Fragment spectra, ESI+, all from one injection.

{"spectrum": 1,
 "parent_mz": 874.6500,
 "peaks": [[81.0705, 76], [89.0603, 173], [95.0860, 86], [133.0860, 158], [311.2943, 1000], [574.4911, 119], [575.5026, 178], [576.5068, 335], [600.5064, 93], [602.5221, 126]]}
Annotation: Small ions: 95.0860 C7H11+, 89.0603 C4H9O2+, 81.0705 C6H9+. Retention 61.6 min.

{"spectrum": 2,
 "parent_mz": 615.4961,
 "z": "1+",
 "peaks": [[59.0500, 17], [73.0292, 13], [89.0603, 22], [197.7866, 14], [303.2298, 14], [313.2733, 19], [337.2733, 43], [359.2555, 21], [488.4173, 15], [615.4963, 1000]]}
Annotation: Best ion formula, uncertain: C37H68NaO5+. Retention 61.6 min.

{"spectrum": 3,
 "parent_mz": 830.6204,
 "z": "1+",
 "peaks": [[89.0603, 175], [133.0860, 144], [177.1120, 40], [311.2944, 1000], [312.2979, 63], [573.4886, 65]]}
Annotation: Tentatively CCCCCCCCCCCCCCCCCC(=O)OCCOCCOCCOCCOCCOCCOCCOCCOCCOCCOCCOCCO or a related isomer (C42H84O14, [M+NH4]+). Class: Fatty Acyls. Retention 61.6 min.
Ranked candidates for C42H84O14 [M+NH4]+: CCCCCCCCCCCCCCCCCC(=O)OCCOCCOCCOCCOCCOCCOCCOCCOCCOCCOCCOCCO 0.42 | none of these 0.58

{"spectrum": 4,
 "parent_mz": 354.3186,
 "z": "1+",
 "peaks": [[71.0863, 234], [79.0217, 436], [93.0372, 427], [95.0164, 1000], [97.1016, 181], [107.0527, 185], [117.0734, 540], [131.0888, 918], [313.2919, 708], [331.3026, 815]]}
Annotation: Small ions: 97.1016 C7H13+, 71.0863 C5H11+. Retention 61.7 min.

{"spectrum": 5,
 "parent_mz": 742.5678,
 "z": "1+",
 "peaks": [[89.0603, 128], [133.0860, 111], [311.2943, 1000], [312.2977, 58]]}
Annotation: Tentatively CCCCCCCCCCCCCCCCCC(=O)OCCOCCOCCOCCOCCOCCOCCOCCOCCOCCO or a related isomer (C38H76O12, [M+NH4]+). Retention 62.1 min.
Ranked candidates for C38H76O12 [M+NH4]+: CCCCCCCCCCCCCCCCCC(=O)OCCOCCOCCOCCOCCOCCOCCOCCOCCOCCO 0.69 | none of these 0.31

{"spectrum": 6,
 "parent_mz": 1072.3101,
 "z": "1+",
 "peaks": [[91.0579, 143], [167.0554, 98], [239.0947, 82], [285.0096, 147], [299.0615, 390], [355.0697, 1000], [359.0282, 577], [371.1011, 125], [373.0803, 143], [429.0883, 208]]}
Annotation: Reads as siloxane background ion. Retention 62.1 min.

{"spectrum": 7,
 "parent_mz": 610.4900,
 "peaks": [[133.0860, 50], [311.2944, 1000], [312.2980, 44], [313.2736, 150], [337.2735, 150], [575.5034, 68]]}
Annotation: Likely formula C32H64O9 ([M+NH4]+, ion C32H68NO9+). Retention 62.1 min.
Ranked candidates for C32H64O9 [M+NH4]+: CCCCCCCCCCCCCCCCCC(=O)OCCOCCOCCOCCOCCOCCOCCO 0.46 | none of these 0.54

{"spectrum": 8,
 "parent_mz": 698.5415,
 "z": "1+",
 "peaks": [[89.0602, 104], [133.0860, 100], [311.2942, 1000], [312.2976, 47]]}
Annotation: Tentatively CCCCCCCCCCCCCCCCCC(=O)OCCOCCOCCOCCOCCOCCOCCOCCOCCO or a related isomer (C36H72O11, [M+NH4]+). Class: Fatty Acyls. Retention 62.3 min.
Ranked candidates for C36H72O11 [M+NH4]+: CCCCCCCCCCCCCCCCCC(=O)OCCOCCOCCOCCOCCOCCOCCOCCOCCO 0.60 | none of these 0.40

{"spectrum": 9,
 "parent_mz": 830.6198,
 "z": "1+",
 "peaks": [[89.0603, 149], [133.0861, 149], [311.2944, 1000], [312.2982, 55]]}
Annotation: Tentatively CCCCCCCCCCCCCCCCCC(=O)OCCOCCOCCOCCOCCOCCOCCOCCOCCOCCOCCOCCO or a related isomer (C42H84O14, [M+NH4]+). Retention 62.4 min.
Ranked candidates for C42H84O14 [M+NH4]+: CCCCCCCCCCCCCCCCCC(=O)OCCOCCOCCOCCOCCOCCOCCOCCOCCOCCOCCOCCO 0.42 | none of these 0.58

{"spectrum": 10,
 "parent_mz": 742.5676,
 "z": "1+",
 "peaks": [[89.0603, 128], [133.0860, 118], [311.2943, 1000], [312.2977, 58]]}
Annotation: Tentatively CCCCCCCCCCCCCCCCCC(=O)OCCOCCOCCOCCOCCOCCOCCOCCOCCOCCO or a related isomer (C38H76O12, [M+NH4]+). Retention 62.6 min.
Ranked candidates for C38H76O12 [M+NH4]+: CCCCCCCCCCCCCCCCCC(=O)OCCOCCOCCOCCOCCOCCOCCOCCOCCOCCO 0.69 | none of these 0.31

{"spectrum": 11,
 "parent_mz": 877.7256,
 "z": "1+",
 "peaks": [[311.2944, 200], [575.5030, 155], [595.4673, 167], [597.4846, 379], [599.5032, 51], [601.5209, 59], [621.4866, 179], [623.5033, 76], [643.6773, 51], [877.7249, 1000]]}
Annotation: Best ion formula, uncertain: C55H98NaO6+. Retention 62.8 min.

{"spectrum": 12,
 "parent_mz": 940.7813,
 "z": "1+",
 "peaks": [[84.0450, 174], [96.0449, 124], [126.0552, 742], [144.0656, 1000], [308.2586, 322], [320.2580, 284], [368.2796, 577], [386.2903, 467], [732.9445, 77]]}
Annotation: Small ions: 144.0656 C6H10NO3+, 126.0552 C6H8NO2+, 96.0449 C5H6NO+, 84.0450 C4H6NO+. Retention 62.8 min.

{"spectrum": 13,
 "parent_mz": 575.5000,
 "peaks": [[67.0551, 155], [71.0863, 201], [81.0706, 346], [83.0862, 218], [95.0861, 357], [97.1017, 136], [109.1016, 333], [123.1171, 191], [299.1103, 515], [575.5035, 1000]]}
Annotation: Ion formula C37H67O4+; adduct and structure open. Retention 65.6 min.

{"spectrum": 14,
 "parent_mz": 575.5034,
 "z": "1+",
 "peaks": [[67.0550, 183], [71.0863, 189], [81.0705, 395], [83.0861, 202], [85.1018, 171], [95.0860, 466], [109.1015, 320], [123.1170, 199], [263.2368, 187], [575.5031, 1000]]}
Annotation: Likely formula C37H68O5 ([M+H-H2O]+, ion C37H67O4+). Retention 66.2 min.

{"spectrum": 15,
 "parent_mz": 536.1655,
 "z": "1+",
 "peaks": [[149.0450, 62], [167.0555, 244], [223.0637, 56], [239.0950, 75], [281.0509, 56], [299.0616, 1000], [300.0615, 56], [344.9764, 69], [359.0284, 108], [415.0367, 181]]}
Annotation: Reads as siloxane background ion. Retention 66.2 min.

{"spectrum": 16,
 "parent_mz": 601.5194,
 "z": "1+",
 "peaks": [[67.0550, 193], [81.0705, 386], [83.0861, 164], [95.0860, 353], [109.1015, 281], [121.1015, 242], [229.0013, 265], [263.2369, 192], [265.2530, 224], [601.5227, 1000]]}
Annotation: Likely formula C39H70O5 ([M+H-H2O]+, ion C39H69O4+). Retention 67.4 min.

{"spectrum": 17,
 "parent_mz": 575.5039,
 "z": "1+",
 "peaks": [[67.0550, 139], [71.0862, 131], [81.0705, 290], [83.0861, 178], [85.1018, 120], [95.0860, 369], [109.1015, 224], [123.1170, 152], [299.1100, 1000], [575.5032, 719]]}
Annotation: Best ion formula, uncertain: C37H67O4+. Class: Glycerolipids. Retention 67.9 min.

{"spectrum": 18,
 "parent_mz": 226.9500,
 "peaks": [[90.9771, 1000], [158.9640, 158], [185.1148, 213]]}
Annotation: Reads as inorganic or metal-containing ion. Retention 68.0 min.

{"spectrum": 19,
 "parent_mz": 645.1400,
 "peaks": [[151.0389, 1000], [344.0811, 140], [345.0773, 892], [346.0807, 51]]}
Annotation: No annotation. Retention 68.0 min.

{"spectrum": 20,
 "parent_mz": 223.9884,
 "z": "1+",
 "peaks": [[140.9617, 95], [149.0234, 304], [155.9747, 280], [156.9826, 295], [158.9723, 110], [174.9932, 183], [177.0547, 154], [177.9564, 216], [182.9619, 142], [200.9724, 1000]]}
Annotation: Reads as inorganic or metal-containing ion. Retention 68.1 min.

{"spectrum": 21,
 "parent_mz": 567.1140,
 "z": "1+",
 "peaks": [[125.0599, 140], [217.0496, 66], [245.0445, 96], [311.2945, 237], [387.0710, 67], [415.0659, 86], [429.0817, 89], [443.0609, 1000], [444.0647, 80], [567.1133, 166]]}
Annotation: Small ions: 125.0599 C7H9O2+. Formula candidates: C28H23O13+ 0.86. Retention 68.2 min.

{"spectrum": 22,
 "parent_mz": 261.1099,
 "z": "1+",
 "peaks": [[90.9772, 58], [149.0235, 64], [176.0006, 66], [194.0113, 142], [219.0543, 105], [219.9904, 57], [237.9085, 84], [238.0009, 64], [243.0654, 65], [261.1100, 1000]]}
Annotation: No annotation. Retention 68.3 min.

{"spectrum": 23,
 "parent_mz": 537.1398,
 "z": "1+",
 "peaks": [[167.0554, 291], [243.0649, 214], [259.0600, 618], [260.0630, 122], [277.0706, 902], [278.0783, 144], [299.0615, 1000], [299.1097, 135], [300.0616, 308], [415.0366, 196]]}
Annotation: Unassigned. Retention 68.3 min.

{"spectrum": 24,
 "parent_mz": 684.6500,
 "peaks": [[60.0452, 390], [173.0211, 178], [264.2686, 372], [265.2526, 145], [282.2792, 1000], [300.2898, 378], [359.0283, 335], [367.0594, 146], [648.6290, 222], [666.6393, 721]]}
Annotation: Neutral losses: H2O to 666.6393, 2 H2O to 648.6290. Likely formula C42H85NO5 ([M+H]+, ion C42H86NO5+). Class: Sphingolipids. Retention 68.4 min.

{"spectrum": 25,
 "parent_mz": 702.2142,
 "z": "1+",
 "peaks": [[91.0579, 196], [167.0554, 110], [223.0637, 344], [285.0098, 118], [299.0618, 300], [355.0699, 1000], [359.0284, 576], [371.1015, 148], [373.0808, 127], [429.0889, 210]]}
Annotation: Reads as siloxane background ion. Retention 68.4 min.

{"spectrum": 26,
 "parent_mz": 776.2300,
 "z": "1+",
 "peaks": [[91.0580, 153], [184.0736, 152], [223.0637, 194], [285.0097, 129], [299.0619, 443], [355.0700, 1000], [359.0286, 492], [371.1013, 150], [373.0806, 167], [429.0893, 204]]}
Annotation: Reads as siloxane background ion. Retention 68.4 min.

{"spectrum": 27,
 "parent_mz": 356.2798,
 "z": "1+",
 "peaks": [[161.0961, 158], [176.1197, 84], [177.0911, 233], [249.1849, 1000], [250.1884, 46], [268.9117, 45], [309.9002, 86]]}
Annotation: Best ion formula, uncertain: C20H38NO4+. This scan alone may not settle the call. Much of the strong signal is not assigned to this ion. Retention 68.4 min.

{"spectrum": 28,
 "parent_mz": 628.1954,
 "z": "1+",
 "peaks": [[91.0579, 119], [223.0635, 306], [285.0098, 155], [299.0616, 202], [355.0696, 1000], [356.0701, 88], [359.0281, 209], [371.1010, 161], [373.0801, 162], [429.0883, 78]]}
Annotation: Reads as siloxane background ion. Retention 68.5 min.

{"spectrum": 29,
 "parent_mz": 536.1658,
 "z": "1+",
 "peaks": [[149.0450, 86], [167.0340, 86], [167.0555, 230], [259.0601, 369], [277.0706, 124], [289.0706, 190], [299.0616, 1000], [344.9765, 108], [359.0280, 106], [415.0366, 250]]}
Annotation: Reads as siloxane background ion. Retention 68.5 min.

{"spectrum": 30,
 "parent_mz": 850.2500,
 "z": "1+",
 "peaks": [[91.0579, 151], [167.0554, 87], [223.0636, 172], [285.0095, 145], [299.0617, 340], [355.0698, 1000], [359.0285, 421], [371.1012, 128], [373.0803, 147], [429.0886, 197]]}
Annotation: Reads as siloxane background ion. Retention 68.5 min.

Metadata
Species: Aspergillus nidulans
MS platform: Q Exactive
Preparation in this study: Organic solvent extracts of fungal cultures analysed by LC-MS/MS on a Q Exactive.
Sample metadata: extract: organic solvent extract; strain: FGSC A4; genotype: rpdA knockdown
Study: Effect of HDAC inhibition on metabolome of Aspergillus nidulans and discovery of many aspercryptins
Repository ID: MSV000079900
